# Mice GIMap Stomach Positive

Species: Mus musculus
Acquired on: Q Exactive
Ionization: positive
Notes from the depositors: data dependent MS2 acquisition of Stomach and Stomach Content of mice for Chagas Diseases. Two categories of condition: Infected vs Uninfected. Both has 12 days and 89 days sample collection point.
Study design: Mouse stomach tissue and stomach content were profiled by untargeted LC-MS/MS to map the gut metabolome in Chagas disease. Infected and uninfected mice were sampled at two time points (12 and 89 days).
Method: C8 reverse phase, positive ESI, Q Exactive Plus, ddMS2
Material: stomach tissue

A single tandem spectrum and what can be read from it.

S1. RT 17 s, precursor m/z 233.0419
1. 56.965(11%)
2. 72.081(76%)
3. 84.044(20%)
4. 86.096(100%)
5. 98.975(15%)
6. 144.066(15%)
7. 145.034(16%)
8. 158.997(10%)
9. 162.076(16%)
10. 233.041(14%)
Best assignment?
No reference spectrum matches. No formula scored well. Small ions: 144.066 C6H10NO3+, 84.044 C4H6NO+, 72.081 C4H10N+.
